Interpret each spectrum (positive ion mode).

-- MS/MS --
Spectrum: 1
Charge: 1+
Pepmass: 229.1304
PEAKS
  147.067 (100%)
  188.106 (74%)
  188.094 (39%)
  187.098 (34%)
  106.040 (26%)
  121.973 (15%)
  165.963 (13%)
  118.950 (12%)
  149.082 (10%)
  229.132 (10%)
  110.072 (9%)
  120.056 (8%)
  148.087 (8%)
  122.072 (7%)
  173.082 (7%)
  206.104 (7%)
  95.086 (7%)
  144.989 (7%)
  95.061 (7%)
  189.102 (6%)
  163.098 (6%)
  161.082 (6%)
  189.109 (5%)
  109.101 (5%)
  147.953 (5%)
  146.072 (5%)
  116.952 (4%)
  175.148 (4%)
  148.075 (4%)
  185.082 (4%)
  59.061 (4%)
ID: Low-mass fragments fit 173.082 C9H9N4+, 163.098 C8H11N4+, 161.082 C8H9N4+, 122.072 C6H8N3+, 110.072 C5H8N3+, 109.101 C8H13+, 95.086 C7H11+, 95.061 C5H7N2+. No formula scored well. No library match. Retention time: 7.8 min.

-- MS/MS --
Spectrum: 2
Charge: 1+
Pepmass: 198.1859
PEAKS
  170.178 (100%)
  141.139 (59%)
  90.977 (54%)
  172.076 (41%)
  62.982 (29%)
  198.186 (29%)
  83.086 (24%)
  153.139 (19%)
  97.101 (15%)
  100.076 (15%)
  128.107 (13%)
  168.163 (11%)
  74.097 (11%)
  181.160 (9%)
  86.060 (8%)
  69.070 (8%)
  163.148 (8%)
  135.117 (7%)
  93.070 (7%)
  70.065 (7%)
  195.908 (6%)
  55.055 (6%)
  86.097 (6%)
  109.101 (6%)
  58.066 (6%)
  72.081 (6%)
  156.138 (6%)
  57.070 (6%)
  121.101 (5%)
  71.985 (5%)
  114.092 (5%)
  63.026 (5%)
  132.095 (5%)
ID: Ion formula C12H24NO+; adduct and structure open. A better scan would help confirm this. Some main peaks are unassigned, so the spectrum may be mixed. Retention time: 6.9 min.

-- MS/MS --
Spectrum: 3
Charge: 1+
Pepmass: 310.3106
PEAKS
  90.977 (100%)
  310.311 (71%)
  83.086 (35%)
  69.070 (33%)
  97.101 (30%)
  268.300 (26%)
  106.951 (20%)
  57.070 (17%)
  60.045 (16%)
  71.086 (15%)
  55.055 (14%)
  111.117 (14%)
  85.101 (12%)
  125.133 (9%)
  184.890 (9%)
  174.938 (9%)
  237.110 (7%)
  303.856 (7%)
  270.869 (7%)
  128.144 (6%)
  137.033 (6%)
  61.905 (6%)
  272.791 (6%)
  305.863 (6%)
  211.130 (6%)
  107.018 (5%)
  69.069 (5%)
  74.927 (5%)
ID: Ion formula C20H40NO+; adduct and structure open. A better scan would help confirm this. Confidence 0.98. Retention time: 8.3 min.
Candidates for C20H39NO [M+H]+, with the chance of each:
- N-[(Z)-octadec-9-enyl]acetamide, CCCCCCCCC=CCCCCCCCCNC(C)=O, p=30%
- something else, p=70%
Assigned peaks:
- 310.311 precursor
- 268.300 C18H38N+ (C2H2O lost)
- 128.144 C8H18N+
- 125.133 C9H17+
- 111.117 C8H15+
- 97.101 C7H13+
- 85.101 C6H13+
- 83.086 C6H11+
- 71.086 C5H11+
- 69.070 C5H9+
- 60.045 C2H6NO+
- 57.070 C4H9+
- 55.055 C4H7+

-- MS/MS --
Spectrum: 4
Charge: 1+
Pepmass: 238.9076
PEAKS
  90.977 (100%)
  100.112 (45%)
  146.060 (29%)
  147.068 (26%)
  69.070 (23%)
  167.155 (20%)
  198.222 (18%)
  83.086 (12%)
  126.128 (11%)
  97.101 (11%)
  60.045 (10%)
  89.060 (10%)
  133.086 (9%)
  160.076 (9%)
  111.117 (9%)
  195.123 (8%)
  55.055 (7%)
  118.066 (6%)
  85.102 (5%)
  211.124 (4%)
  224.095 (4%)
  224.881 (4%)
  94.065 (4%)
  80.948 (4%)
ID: No formula scored well. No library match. Retention time: 6.9 min.

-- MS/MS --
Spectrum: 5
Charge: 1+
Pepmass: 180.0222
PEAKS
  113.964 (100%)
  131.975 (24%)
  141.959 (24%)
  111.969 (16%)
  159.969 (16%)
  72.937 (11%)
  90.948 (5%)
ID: Likely inorganic or metal-containing ion. Confidence 0.80. Retention time: 8.5 min.

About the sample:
Instrument: Q Exactive
This injection: run type: blank
Dataset: U19 T1000 Serum Untargeted Metabolomics
